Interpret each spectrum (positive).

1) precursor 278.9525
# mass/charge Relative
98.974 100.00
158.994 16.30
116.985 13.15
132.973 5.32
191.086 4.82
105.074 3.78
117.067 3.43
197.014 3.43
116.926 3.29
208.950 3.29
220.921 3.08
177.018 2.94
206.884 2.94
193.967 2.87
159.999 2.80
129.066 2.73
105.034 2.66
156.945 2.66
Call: Likely inorganic or metal-containing ion. It comes off at 15.7 min.

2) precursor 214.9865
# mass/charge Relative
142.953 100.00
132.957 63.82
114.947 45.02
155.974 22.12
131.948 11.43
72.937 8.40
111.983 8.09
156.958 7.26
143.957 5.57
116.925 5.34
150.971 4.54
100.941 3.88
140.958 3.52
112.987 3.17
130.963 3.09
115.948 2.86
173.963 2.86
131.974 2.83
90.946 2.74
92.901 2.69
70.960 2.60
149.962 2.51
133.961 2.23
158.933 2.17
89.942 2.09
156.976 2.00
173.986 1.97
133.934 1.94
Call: Likely inorganic or metal-containing ion. It comes off at 15.7 min.

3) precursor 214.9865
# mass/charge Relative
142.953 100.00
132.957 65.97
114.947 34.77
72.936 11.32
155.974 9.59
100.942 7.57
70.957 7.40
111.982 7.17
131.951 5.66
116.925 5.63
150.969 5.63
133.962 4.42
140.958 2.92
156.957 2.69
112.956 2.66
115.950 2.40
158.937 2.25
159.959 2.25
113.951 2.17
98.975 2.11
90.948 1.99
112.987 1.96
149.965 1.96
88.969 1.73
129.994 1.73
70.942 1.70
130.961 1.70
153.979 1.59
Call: Likely inorganic or metal-containing ion. It comes off at 15.7 min.

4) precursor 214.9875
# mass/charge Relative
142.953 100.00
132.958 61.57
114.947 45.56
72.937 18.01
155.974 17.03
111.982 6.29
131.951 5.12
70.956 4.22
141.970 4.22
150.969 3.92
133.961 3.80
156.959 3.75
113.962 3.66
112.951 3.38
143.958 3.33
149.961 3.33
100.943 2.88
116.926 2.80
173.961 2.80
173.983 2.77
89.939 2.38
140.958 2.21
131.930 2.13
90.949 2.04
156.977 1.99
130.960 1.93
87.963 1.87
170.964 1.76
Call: Likely inorganic or metal-containing ion. It comes off at 15.7 min.

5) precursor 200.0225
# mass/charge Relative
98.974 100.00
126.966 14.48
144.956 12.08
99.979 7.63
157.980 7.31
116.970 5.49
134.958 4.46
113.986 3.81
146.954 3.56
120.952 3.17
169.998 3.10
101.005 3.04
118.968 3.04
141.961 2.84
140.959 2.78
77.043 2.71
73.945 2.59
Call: Likely inorganic or metal-containing ion. It comes off at 15.8 min.

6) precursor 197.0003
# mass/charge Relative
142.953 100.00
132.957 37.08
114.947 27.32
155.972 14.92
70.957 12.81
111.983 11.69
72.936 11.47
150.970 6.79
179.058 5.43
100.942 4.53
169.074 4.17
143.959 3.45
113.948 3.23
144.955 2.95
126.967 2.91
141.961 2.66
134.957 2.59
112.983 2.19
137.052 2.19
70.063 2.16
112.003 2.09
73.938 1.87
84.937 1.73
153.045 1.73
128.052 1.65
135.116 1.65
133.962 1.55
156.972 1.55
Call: Likely inorganic or metal-containing ion. It comes off at 15.8 min.

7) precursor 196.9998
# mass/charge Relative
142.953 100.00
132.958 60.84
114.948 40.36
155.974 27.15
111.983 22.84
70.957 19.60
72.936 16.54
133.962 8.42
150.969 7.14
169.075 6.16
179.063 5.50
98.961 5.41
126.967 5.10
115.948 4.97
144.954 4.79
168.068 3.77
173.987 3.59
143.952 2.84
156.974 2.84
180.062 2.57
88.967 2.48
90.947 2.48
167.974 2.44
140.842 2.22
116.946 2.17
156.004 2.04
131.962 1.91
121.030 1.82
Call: Likely inorganic or metal-containing ion. It comes off at 15.9 min.

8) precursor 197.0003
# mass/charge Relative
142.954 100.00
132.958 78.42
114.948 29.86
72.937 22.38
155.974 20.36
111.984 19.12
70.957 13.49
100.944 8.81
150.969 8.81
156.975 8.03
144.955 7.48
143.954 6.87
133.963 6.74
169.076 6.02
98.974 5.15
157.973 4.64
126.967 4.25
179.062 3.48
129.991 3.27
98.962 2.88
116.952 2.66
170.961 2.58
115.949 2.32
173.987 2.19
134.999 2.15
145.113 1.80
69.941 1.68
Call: Likely inorganic or metal-containing ion. It comes off at 15.9 min.

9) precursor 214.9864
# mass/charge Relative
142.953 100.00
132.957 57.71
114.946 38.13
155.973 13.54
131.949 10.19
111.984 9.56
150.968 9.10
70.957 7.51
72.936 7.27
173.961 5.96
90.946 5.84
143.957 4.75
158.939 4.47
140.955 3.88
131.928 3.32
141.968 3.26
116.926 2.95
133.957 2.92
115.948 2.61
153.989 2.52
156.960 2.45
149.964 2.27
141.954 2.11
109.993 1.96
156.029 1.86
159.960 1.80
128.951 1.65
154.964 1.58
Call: Likely inorganic or metal-containing ion. It comes off at 16.0 min.

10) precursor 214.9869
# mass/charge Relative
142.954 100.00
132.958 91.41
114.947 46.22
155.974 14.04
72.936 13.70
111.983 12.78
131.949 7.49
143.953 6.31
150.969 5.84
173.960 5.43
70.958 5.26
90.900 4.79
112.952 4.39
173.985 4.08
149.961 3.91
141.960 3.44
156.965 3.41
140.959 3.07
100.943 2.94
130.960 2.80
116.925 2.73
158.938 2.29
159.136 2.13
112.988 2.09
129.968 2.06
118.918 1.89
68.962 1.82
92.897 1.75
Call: Likely inorganic or metal-containing ion. It comes off at 16.0 min.

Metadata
Organism or sample type: Pseudomonas aeruginosa
Mass spectrometer: impact
Preparation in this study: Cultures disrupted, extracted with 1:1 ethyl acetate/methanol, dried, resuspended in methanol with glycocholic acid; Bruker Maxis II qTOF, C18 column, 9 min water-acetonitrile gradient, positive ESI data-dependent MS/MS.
Sample metadata: strain: PAO1; setting: static 24-well plate, 37 C; time: 72 h; medium: SCFM1 artificial sputum medium; porcine gastric mucin: none
Title: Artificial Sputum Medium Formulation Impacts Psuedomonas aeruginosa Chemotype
Keywords: artificial sputum medium, ASM, Biofilm
MassIVE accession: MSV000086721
